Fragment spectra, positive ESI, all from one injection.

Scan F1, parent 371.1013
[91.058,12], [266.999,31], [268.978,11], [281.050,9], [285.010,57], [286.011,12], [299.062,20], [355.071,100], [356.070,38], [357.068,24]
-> Likely siloxane background ion. Estimated probability 0.95. RT = 5.5 min

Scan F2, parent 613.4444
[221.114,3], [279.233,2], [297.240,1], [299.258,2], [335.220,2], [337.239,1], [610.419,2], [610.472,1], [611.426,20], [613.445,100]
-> Best ion formula, uncertain: C38H61O6+. A better scan would help confirm this. RT = 5.5 min

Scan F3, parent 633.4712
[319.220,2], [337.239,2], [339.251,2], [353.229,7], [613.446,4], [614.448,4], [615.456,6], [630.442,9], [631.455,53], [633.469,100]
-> Likely formula C36H66O7 ([M+Na]+, ion C36H66NaO7+). RT = 5.5 min

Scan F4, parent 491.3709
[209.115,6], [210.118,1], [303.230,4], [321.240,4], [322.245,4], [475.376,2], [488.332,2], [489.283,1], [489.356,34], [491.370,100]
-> Likely formula C28H52O5 ([M+Na]+, ion C28H52NaO5+). RT = 5.5 min

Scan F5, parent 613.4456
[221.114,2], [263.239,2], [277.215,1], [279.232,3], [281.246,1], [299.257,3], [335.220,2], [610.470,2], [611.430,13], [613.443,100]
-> Best ion formula, uncertain: C38H61O6+. A better scan would help confirm this. RT = 5.5 min

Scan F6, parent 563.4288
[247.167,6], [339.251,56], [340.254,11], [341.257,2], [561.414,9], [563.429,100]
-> Best ion formula, uncertain: C32H60NaO6+. Estimated probability 0.59. RT = 5.5 min

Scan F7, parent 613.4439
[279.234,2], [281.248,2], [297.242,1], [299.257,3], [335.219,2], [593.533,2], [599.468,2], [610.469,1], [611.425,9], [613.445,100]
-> Best ion formula, uncertain: C38H61O6+. A better scan would help confirm this. RT = 5.5 min

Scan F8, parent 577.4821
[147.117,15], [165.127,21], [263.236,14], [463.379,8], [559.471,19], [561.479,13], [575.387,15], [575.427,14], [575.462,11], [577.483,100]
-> Best ion formula, uncertain: C36H65O5+. Estimated probability 0.75. RT = 5.5 min.
Peak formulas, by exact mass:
147.117 C11H15+
165.127 C11H17O+
263.236 C18H31O+
463.379 C29H51O4+
559.471 C36H63O4+ loss of H2O
577.483 precursor

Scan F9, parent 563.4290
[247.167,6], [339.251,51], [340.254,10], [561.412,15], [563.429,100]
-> Best ion formula, uncertain: C32H60NaO6+. Estimated probability 0.59. RT = 5.5 min

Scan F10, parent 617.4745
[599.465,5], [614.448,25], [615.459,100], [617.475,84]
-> Likely formula C36H66O6 ([M+Na]+, ion C36H66NaO6+). RT = 5.5 min

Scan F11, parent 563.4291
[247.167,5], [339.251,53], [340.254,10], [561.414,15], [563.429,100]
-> Best ion formula, uncertain: C32H60NaO6+. Estimated probability 0.59. RT = 5.5 min

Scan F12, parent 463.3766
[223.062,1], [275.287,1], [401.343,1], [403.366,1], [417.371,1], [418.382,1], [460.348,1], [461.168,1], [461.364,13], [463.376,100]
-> Best ion formula, uncertain: C29H51O4+. A better scan would help confirm this. RT = 5.5 min

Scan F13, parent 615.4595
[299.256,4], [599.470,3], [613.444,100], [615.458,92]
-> Likely formula C36H64O6 ([M+Na]+, ion C36H64NaO6+). RT = 5.5 min

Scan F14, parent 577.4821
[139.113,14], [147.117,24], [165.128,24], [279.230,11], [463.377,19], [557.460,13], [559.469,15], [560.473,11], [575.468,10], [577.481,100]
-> Best ion formula, uncertain: C36H65O5+. Estimated probability 0.53. RT = 5.5 min.
Peak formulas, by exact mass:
139.113 C9H15O+
147.117 C11H15+
165.128 C11H17O+
279.230 C18H31O2+
463.377 C29H51O4+
559.469 C36H63O4+ loss of H2O
577.481 precursor

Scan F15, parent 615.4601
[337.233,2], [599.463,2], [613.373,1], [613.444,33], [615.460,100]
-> Likely formula C36H64O6 ([M+Na]+, ion C36H64NaO6+). RT = 5.6 min

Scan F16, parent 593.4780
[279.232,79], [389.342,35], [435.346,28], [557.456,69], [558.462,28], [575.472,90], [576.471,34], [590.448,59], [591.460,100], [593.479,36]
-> Best ion formula, uncertain: C36H65O6+. A better scan would help confirm this. Estimated probability 0.86. RT = 5.6 min.
Peak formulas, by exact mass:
279.232 C18H31O2+
389.342 C26H45O2+
435.346 C27H47O4+
557.456 C36H61O4+ loss of 2 H2O
575.472 C36H63O5+ loss of H2O
593.479 precursor

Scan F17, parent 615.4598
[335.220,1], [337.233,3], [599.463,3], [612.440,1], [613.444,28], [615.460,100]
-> Likely formula C36H64O6 ([M+Na]+, ion C36H64NaO6+). RT = 5.6 min

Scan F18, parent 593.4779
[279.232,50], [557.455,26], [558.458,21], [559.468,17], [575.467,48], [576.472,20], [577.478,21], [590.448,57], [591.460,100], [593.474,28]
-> The ion is C36H65O6+. Estimated probability 0.95. RT = 5.6 min.
Peak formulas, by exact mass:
279.232 C18H31O2+
557.455 C36H61O4+ loss of 2 H2O
575.467 C36H63O5+ loss of H2O
593.474 precursor

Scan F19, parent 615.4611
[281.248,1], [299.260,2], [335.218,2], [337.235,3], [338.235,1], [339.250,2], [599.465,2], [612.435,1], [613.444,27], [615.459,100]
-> Likely formula C36H64O6 ([M+Na]+, ion C36H64NaO6+). RT = 5.6 min

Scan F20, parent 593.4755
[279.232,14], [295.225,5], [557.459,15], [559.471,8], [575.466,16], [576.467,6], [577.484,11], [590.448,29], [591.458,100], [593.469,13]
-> Best ion formula, uncertain: C36H65O6+. RT = 5.6 min

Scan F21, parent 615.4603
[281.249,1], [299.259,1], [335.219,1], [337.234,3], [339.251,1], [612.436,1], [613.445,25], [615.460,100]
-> Likely formula C36H64O6 ([M+Na]+, ion C36H64NaO6+). RT = 5.6 min

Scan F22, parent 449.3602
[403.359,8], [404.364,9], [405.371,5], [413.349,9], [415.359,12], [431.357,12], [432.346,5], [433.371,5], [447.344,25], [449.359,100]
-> Best ion formula, uncertain: C28H49O4+. The call may need more than this one scan. RT = 5.6 min

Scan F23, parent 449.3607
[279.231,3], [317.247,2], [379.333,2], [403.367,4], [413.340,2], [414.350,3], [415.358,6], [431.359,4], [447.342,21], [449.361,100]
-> Precursor loses 2 H2O to 413.340. Tentative formulas, best first: C28H49O4+ (score 0.49, explains 68%). RT = 5.6 min

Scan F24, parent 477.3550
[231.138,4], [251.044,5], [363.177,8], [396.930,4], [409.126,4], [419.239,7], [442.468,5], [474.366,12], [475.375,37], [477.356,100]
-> No confident match or formula. RT = 5.6 min

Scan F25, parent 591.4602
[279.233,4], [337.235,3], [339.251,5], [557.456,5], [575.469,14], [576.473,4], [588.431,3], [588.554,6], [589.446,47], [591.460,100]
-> Best ion formula, uncertain: C36H63O6+. This ion alone may not settle the call. RT = 5.6 min

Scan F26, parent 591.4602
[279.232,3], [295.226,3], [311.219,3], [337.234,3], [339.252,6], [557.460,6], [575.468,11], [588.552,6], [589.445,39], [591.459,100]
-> Best ion formula, uncertain: C36H63O6+. This ion alone may not settle the call. RT = 5.6 min

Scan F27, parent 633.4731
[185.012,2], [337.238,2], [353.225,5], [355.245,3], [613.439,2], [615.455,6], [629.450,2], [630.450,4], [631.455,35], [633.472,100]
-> Likely formula C36H66O7 ([M+Na]+, ion C36H66NaO7+). RT = 5.7 min

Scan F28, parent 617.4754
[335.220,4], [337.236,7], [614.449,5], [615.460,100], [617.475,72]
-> Likely formula C36H66O6 ([M+Na]+, ion C36H66NaO6+). RT = 5.7 min

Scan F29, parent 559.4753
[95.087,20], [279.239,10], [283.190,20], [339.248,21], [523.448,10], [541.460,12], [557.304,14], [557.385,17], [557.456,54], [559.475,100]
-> Best ion formula, uncertain: C36H63O4+. A better scan would help confirm this. RT = 5.7 min

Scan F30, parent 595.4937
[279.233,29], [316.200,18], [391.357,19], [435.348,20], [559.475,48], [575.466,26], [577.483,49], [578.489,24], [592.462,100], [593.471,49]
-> Best ion formula, uncertain: C36H67O6+. Estimated probability 0.76. RT = 5.7 min.
Peak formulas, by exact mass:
279.233 C18H31O2+
391.357 C26H47O2+
435.348 C27H47O4+
559.475 C36H63O4+ loss of 2 H2O
577.483 C36H65O5+ loss of H2O

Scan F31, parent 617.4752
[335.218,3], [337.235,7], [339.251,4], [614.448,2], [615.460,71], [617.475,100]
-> Likely formula C36H66O6 ([M+Na]+, ion C36H66NaO6+). RT = 5.7 min

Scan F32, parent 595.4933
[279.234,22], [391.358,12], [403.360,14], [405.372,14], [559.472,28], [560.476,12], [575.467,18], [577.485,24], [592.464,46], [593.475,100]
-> Best ion formula, uncertain: C36H67O6+. RT = 5.7 min

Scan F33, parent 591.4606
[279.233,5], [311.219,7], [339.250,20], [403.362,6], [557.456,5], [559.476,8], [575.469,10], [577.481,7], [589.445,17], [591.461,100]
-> Tentative formulas, best first: C34H64NaO6+ (score 0.11, explains 81%). RT = 5.7 min

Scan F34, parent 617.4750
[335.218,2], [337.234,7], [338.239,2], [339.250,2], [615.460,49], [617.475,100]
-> Likely formula C36H66O6 ([M+Na]+, ion C36H66NaO6+). RT = 5.7 min

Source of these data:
Source: Homo sapiens
Mass spectrometer: maXis
Preparation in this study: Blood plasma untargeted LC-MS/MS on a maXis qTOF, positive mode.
Clinical group: before antibiotics
Time: 060 min after dosing
Treatment: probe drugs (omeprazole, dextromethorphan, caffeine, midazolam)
Method: LC-MS/MS positive mode maXis
Material: blood plasma
Data set: INN - Drug Metabolism Blood
Repository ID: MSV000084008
